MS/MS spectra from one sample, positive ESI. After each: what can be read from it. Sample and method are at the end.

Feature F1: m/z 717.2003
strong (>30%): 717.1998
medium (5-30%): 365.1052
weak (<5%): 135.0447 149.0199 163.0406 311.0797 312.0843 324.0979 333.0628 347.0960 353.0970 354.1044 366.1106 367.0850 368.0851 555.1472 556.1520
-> Tentatively O=C(c1ccc2c(c1)OCO2)C1COC(c2ccc3c(c2)OCO3)C1COC1OC(CO)C(OC2OC(CO)C(O)C(O)C2O)C(O)C1O or a related isomer (C32H38O17, [M+Na]+). Retention time: 4.4 min.
Peaks: 717.1998 C32H38NaO17+ precursor; 555.1472 C26H28NaO12+; 367.0850 C11H20NaO12+; 365.1052 C12H22NaO11+; 135.0447 C8H7O2+
Structure candidates for C32H38O17 [M+Na]+, most likely first: O=C(c1ccc2c(c1)OCO2)C1COC(c2ccc3c(c2)OCO3)C1COC1OC(CO)C(OC2OC(CO)C(O)C(O)C2O)C(O)C1O, p=20%; O=C(c1ccc2c(c1)OCO2)C1COC(c2ccc3c(c2)OCO3)C1COC1OC(CO)C(O)C(O)C1OC1OC(CO)C(O)C(O)C1O, p=9%; O=C(c1ccc2c(c1)OCO2)C1COC(c2ccc3c(c2)OCO3)C1COC1OC(COC2OC(CO)C(O)C(O)C2O)C(O)C(O)C1O (in silico), p=3%; something else, p=68%

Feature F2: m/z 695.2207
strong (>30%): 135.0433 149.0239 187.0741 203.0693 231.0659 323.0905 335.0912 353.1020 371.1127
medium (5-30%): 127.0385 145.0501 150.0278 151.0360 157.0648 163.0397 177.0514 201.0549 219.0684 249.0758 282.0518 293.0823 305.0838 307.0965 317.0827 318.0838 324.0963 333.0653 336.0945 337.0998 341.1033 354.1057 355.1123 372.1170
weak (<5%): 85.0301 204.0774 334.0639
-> Tentatively O=C(c1ccc2c(c1)OCO2)C1COC(c2ccc3c(c2)OCO3)C1COC1OC(CO)C(OC2OC(CO)C(O)C(O)C2O)C(O)C1O or a related isomer (C32H38O17, [M+H]+). Likely class: Lignan glycosides. Retention time: 4.4 min.
Peaks: 371.1127 C20H19O7+; 355.1123 C27H15O+; 353.1020 C20H17O6+; 341.1033 C19H17O6+; 335.0912 C20H15O5+; 333.0653 C9H17O13+; 323.0905 C19H15O5+; 307.0965 C19H15O4+; 293.0823 C18H13O4+; 249.0758 C13H13O5+; 231.0659 C13H11O4+; 201.0549 C12H9O3+; 163.0397 C9H7O3+; 157.0648 C11H9O+; 149.0239 C8H5O3+; 145.0501 C6H9O4+; 135.0433 C8H7O2+; 127.0385 C6H7O3+

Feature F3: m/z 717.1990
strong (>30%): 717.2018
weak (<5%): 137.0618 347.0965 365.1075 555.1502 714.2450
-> Tentative composition C32H38NaO17+. Retention time: 4.4 min.
Peaks: 717.2018 C32H38NaO17+ precursor; 555.1502 C28H27O12+; 365.1075 C14H21O11+
Structure candidates for C32H38O17 [M+Na]+, most likely first: Neocuscutoside C, OCC1OC(OCC2OC(Oc3cc4c(cc3C3OCC5C(c6ccc7c(c6)OCO7)OCC35)OCO4)C(O)C(O)C2O)C(O)C(O)C1O, p=11%; Sesaminol glucosyl-(1->2)-glucoside, OCC1OC(OC2C(Oc3cc4c(cc3C3OCC5C(c6ccc7c(c6)OCO7)OCC35)OCO4)OC(CO)C(O)C2O)C(O)C(O)C1O, p=5%; O=C(c1ccc2c(c1)OCO2)C1COC(c2ccc3c(c2)OCO3)C1COC1OC(CO)C(O)C(O)C1OC1OC(CO)C(O)C(O)C1O, p=5%; something else, p=79%

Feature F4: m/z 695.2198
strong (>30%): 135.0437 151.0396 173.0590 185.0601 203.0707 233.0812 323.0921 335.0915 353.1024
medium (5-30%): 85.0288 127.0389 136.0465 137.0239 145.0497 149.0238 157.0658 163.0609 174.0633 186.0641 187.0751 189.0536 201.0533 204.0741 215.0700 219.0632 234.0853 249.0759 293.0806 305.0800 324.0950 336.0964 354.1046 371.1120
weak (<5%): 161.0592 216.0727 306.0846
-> Tentatively OCC1OC(OC2C(O)C(CO)OC(Oc3cc4c(cc3C3OCC5C(c6ccc7c(c6)OCO7)OCC35)OCO4)C2O)C(O)C(O)C1O or a related isomer (C32H38O17, [M+H]+). Retention time: 4.5 min.
Peaks: 371.1120 C20H19O7+; 353.1024 C20H17O6+; 335.0915 C20H15O5+; 323.0921 C19H15O5+; 305.0800 C19H13O4+; 293.0806 C18H13O4+; 249.0759 C13H13O5+; 233.0812 C13H13O4+; 215.0700 C13H11O3+; 203.0707 C12H11O3+; 187.0751 C12H11O2+; 185.0601 C12H9O2+; 173.0590 C11H9O2+; 163.0609 C6H11O5+; 161.0592 C10H9O2+; 157.0658 C11H9O+; 151.0396 C8H7O3+; 149.0238 C8H5O3+; 145.0497 C6H9O4+; 137.0239 C7H5O3+; 135.0437 C8H7O2+; 127.0389 C6H7O3+; 85.0288 C4H5O2+
Structure candidates for C32H38O17 [M+H]+, most likely first: Neocuscutoside C, OCC1OC(OCC2OC(Oc3cc4c(cc3C3OCC5C(c6ccc7c(c6)OCO7)OCC35)OCO4)C(O)C(O)C2O)C(O)C(O)C1O, p=20%; Sesaminol glucosyl-(1->2)-glucoside, OCC1OC(OC2C(Oc3cc4c(cc3C3OCC5C(c6ccc7c(c6)OCO7)OCC35)OCO4)OC(CO)C(O)C2O)C(O)C(O)C1O, p=16%; OCC1OC(OC2C(CO)OC(Oc3cc4c(cc3C3OCC5C(c6ccc7c(c6)OCO7)OCC35)OCO4)C(O)C2O)C(O)C(O)C1O, p=7%; OCC1OC(OC2C(O)C(CO)OC(Oc3cc4c(cc3C3OCC5C(c6ccc7c(c6)OCO7)OCC35)OCO4)C2O)C(O)C(O)C1O, p=4%; something else, p=53%

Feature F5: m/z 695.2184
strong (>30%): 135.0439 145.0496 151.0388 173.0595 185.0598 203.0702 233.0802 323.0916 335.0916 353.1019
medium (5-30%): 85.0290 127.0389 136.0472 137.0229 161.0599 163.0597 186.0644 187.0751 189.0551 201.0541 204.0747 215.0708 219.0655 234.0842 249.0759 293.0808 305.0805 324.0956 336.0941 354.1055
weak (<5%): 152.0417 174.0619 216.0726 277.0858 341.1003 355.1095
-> Tentatively OCC1OC(OC2C(O)C(CO)OC(Oc3cc4c(cc3C3OCC5C(c6ccc7c(c6)OCO7)OCC35)OCO4)C2O)C(O)C(O)C1O or a related isomer (C32H38O17, [M+H]+). Likely class: Lignan glycosides. Retention time: 4.5 min.
Peaks: 353.1019 C20H17O6+; 335.0916 C20H15O5+; 323.0916 C19H15O5+; 305.0805 C19H13O4+; 293.0808 C18H13O4+; 277.0858 C18H13O3+; 249.0759 C13H13O5+; 233.0802 C13H13O4+; 219.0655 C12H11O4+; 215.0708 C13H11O3+; 203.0702 C12H11O3+; 201.0541 C12H9O3+; 189.0551 C11H9O3+; 187.0751 C12H11O2+; 185.0598 C12H9O2+; 173.0595 C11H9O2+; 163.0597 C6H11O5+; 161.0599 C10H9O2+; 151.0388 C8H7O3+; 145.0496 C6H9O4+; 137.0229 C7H5O3+; 135.0439 C8H7O2+; 127.0389 C6H7O3+; 85.0290 C4H5O2+
Structure candidates for C32H38O17 [M+H]+, most likely first: Neocuscutoside C, OCC1OC(OCC2OC(Oc3cc4c(cc3C3OCC5C(c6ccc7c(c6)OCO7)OCC35)OCO4)C(O)C(O)C2O)C(O)C(O)C1O, p=20%; Sesaminol glucosyl-(1->2)-glucoside, OCC1OC(OC2C(Oc3cc4c(cc3C3OCC5C(c6ccc7c(c6)OCO7)OCC35)OCO4)OC(CO)C(O)C2O)C(O)C(O)C1O, p=16%; OCC1OC(OC2C(CO)OC(Oc3cc4c(cc3C3OCC5C(c6ccc7c(c6)OCO7)OCC35)OCO4)C(O)C2O)C(O)C(O)C1O, p=7%; OCC1OC(OC2C(O)C(CO)OC(Oc3cc4c(cc3C3OCC5C(c6ccc7c(c6)OCO7)OCC35)OCO4)C2O)C(O)C(O)C1O, p=4%; something else, p=53%

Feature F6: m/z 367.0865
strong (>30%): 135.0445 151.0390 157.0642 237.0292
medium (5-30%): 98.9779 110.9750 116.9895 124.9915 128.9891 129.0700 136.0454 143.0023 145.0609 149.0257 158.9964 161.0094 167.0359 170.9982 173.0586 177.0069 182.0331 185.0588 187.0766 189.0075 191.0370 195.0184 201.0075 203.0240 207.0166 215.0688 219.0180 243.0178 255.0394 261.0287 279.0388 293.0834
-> Reads as calcium adduct ion (CaC7H23N2O12+). Retention time: 4.5 min.

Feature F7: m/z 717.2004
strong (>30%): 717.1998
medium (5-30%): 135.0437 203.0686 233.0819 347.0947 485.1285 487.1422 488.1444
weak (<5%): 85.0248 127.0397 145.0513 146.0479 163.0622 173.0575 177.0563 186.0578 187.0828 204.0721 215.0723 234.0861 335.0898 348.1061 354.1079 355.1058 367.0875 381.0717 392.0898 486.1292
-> Tentatively Sesaminol glucosyl-(1->2)-glucoside, OCC1OC(OC2C(Oc3cc4c(cc3C3OCC5C(c6ccc7c(c6)OCO7)OCC35)OCO4)OC(CO)C(O)C2O)C(O)C(O)C1O or a related isomer (C32H38O17, [M+Na]+). Retention time: 4.5 min.
Peaks: 717.1998 C32H38NaO17+ precursor; 487.1422 C19H28NaO13+; 367.0875 C13H19O12+; 347.0947 C12H20NaO10+; 335.0898 C18H16NaO5+; 233.0819 C13H13O4+; 203.0686 C10H12NaO3+; 173.0575 C9H10NaO2+; 135.0437 C8H7O2+; 127.0397 C6H7O3+
Structure candidates for C32H38O17 [M+Na]+, most likely first: Neocuscutoside C, OCC1OC(OCC2OC(Oc3cc4c(cc3C3OCC5C(c6ccc7c(c6)OCO7)OCC35)OCO4)C(O)C(O)C2O)C(O)C(O)C1O, p=8%; Sesaminol glucosyl-(1->2)-glucoside, OCC1OC(OC2C(Oc3cc4c(cc3C3OCC5C(c6ccc7c(c6)OCO7)OCC35)OCO4)OC(CO)C(O)C2O)C(O)C(O)C1O, p=7%; OCC1OC(OC2C(CO)OC(Oc3cc4c(cc3C3OCC5C(c6ccc7c(c6)OCO7)OCC35)OCO4)C(O)C2O)C(O)C(O)C1O, p=5%; OCC1OC(OC2C(O)C(CO)OC(Oc3cc4c(cc3C3OCC5C(c6ccc7c(c6)OCO7)OCC35)OCO4)C2O)C(O)C(O)C1O, p=4%; O=C(c1ccc2c(c1)OCO2)C1COC(c2ccc3c(c2)OCO3)C1COC1OC(CO)C(OC2OC(CO)C(O)C(O)C2O)C(O)C1O, p=3%; something else, p=73%

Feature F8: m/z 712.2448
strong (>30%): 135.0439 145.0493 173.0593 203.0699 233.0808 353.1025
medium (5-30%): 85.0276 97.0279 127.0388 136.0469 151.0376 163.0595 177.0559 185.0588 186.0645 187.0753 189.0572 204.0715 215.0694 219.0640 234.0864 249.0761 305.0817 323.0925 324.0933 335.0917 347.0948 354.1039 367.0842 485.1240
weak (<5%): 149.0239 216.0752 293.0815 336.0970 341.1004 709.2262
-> Tentatively OCC1OC(OC2C(O)C(CO)OC(Oc3cc4c(cc3C3OCC5C(c6ccc7c(c6)OCO7)OCC35)OCO4)C2O)C(O)C(O)C1O or a related isomer (C32H38O17, [M+NH4]+). Retention time: 4.5 min.
Peaks: 367.0842 C23H13NO4+•; 353.1025 C20H17O6+; 335.0917 C20H15O5+; 323.0925 C19H15O5+; 305.0817 C19H13O4+; 293.0815 C18H13O4+; 249.0761 C13H13O5+; 233.0808 C13H13O4+; 203.0699 C12H11O3+; 187.0753 C12H11O2+; 173.0593 C11H9O2+; 163.0595 C6H11O5+; 149.0239 C8H5O3+; 145.0493 C6H9O4+; 135.0439 C8H7O2+; 127.0388 C6H7O3+; 97.0279 C5H5O2+; 85.0276 C4H5O2+
Structure candidates for C32H38O17 [M+NH4]+, most likely first: Sesaminol glucosyl-(1->2)-glucoside, OCC1OC(OC2C(Oc3cc4c(cc3C3OCC5C(c6ccc7c(c6)OCO7)OCC35)OCO4)OC(CO)C(O)C2O)C(O)C(O)C1O, p=15%; OCC1OC(OC2C(CO)OC(Oc3cc4c(cc3C3OCC5C(c6ccc7c(c6)OCO7)OCC35)OCO4)C(O)C2O)C(O)C(O)C1O, p=14%; OCC1OC(OC2C(O)C(CO)OC(Oc3cc4c(cc3C3OCC5C(c6ccc7c(c6)OCO7)OCC35)OCO4)C2O)C(O)C(O)C1O, p=11%; Neocuscutoside C, OCC1OC(OCC2OC(Oc3cc4c(cc3C3OCC5C(c6ccc7c(c6)OCO7)OCC35)OCO4)C(O)C(O)C2O)C(O)C(O)C1O, p=5%; something else, p=55%

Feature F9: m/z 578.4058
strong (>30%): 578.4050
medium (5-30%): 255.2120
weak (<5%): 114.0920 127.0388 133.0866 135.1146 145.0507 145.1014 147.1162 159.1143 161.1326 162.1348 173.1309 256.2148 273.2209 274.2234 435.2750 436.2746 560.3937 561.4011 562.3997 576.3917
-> Likely CC1CCC2(NC1)OC1CC3C4CCC5CC(OC6OC(CO)C(O)C(O)C6O)CCC5(C)C4CCC3(C)C1C2C or a close isomer (C33H55NO7, [M+H]+). Retention time: 4.5 min.
Peaks: 578.4050 C33H56NO7+ precursor; 561.4011 C33H55NO6+•; 560.3937 C33H54NO6+ (H2O lost); 435.2750 C25H39O6+; 273.2209 C19H29O+; 255.2120 C19H27+; 161.1326 C12H17+; 147.1162 C11H15+; 145.1014 C11H13+; 127.0388 C6H7O3+; 114.0920 C6H12NO+
Structure candidates for C33H55NO7 [M+H]+, most likely first: CC1CCC2(NC1)OC1CC3C4CCC5CC(OC6OC(CO)C(O)C(O)C6O)CCC5(C)C4CCC3(C)C1C2C, p=71%; something else, p=29%

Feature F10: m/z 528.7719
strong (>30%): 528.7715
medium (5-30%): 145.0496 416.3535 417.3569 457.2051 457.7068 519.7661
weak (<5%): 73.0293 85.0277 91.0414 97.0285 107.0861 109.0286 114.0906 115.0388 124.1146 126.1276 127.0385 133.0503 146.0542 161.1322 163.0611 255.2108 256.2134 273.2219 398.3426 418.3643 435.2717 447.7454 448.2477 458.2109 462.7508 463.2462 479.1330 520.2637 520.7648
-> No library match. No confident formula. Low-mass fragments fit 161.1322 C12H17+, 115.0388 C5H7O3+, 97.0285 C5H5O2+. Retention time: 4.5 min.

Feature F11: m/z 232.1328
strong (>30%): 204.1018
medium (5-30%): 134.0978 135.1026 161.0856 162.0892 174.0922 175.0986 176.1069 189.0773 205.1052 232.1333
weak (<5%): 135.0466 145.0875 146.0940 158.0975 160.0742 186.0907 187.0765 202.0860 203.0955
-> Tentative composition C14H18NO2+. This ion alone may not settle the call. Retention time: 5.2 min.
Peaks: 232.1333 C14H18NO2+ precursor; 204.1018 C12H14NO2+ (C2H4 lost); 176.1069 C11H14NO+ (C3H4O lost); 175.0986 C11H13NO+•; 174.0922 C11H12NO+ (C3H6O lost); 158.0975 C11H12N+ (C3H6O2 lost)

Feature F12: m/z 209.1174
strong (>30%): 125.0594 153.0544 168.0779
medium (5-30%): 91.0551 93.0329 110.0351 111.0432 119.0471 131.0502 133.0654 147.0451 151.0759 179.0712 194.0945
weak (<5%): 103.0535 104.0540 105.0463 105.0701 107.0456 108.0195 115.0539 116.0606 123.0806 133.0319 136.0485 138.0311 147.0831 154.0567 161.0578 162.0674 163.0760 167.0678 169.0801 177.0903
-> The ion is C12H17O3+. Retention time: 5.8 min.
Peaks: 179.0712 C10H11O3+ (C2H6 lost); 168.0779 C9H12O3+•; 163.0760 C10H11O2+ (C2H6O lost); 153.0544 C8H9O3+ (C4H8 lost); 151.0759 C9H11O2+ (C3H6O lost); 147.0451 C9H7O2+ (C3H10O lost); 133.0654 C9H9O+ (C3H8O2 lost); 131.0502 C9H7O+ (C3H10O2 lost); 125.0594 C7H9O2+ (C5H8O lost); 111.0432 C6H7O2+ (C6H10O lost); 93.0329 C6H5O+; 91.0551 C7H7+

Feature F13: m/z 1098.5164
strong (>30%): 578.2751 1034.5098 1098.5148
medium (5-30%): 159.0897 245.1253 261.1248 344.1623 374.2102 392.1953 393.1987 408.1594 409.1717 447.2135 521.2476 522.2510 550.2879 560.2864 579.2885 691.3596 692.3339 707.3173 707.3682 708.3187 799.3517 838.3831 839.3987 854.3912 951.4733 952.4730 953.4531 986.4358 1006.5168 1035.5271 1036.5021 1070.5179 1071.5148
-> The ion is C56H76N9O10S2+. Likely class: Carboxylic acids and derivatives. Retention time: 6.2 min.
Peaks: 1098.5148 C56H76N9O10S2+ precursor; 1070.5179 C55H76N9O9S2+ (CO lost); 1035.5271 C55H73N9O9S+•; 986.4358 C50H66N8O9S2+•

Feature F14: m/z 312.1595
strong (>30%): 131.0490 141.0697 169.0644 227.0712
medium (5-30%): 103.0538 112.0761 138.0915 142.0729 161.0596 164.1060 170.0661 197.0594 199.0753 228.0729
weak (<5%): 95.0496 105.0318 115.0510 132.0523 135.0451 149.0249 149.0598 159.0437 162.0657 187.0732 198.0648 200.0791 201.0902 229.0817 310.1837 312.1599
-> Likely Piperettine, O=C(C=CC=CC=Cc1ccc2c(c1)OCO2)N1CCCCC1 (C19H21NO3, [M+H]+). Retention time: 6.5 min.
Peaks: 312.1599 C19H22NO3+ precursor; 227.0712 C14H11O3+ (piece *C(=O)C=CC=CC=Cc1ccc2c(c1)OCO2); 199.0753 C13H11O2+ (piece *C=CC=CC=Cc1ccc2c(c1)OCO2); 197.0594 C13H9O2+; 169.0644 C12H9O+; 161.0596 C10H9O2+; 141.0697 C11H9+; 138.0915 C8H12NO+ (piece *C=CC(=O)N1CCCCC1); 131.0490 C9H7O+; 112.0761 C6H10NO+ (piece *C(=O)N1CCCCC1); 103.0538 C8H7+
Structure candidates for C19H21NO3 [M+H]+, most likely first: Piperettine, O=C(C=CC=CC=Cc1ccc2c(c1)OCO2)N1CCCCC1, p=71%; something else, p=29%

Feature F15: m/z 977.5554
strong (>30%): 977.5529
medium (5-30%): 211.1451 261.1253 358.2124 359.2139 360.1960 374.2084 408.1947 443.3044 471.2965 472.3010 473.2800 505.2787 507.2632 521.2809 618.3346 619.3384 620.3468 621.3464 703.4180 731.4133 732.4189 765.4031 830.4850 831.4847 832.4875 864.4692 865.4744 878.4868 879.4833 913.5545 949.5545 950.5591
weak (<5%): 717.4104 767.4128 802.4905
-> Tentatively Cyclolinopeptide E, CCC(C)C1NC(=O)C(Cc2ccccc2)NC(=O)C(C(C)CC)NC(=O)C2CCCN2C(=O)C(Cc2ccccc2)NC(=O)C(C(C)C)NC(=O)C(C(C)CC)NC(=O)C(CC[S+](C)[O-])NC1=O or a related isomer (C51H76N8O9S, [M+H]+). Likely class: Carboxylic acids and derivatives. Retention time: 6.8 min.
Peaks: 977.5529 C51H77N8O9S+ precursor; 949.5545 C50H77N8O8S+ (CO lost); 878.4868 C46H68N7O8S+ (C5H9NO lost); 865.4744 C45H67N7O8S+•; 864.4692 C45H66N7O8S+
Structure candidates for C51H76N8O9S [M+H]+, most likely first: CCC(C)C1N=C(O)C(Cc2ccccc2)N=C(O)C(CC(C)C)N=C(O)C2CCCN2C(=O)C(Cc2ccccc2)N=C(O)C(C(C)C)N=C(O)C(CC(C)C)N=C(O)C(CC[S+](C)[O-])N=C1O, p=30%; Cyclolinopeptide E, CCC(C)C1NC(=O)C(Cc2ccccc2)NC(=O)C(C(C)CC)NC(=O)C2CCCN2C(=O)C(Cc2ccccc2)NC(=O)C(C(C)C)NC(=O)C(C(C)CC)NC(=O)C(CC[S+](C)[O-])NC1=O, p=10%; something else, p=60%

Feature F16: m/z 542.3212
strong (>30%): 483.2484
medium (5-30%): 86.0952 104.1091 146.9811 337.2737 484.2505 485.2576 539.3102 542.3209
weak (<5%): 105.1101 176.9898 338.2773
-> C26H50NNaO7P+; most likely C26H50NO7P as [M+Na]+. No structure assigned. Likely class: Glycerophospholipids. A better scan would help confirm this. Retention time: 6.8 min.
Peaks: 542.3209 C26H50NNaO7P+ precursor; 483.2484 C23H41NaO7P+ (C3H9N lost); 337.2737 C21H37O3+; 146.9811 C2H5NaO4P+

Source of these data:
Source given for the study: food metagenome
MS platform: maXis
Preparation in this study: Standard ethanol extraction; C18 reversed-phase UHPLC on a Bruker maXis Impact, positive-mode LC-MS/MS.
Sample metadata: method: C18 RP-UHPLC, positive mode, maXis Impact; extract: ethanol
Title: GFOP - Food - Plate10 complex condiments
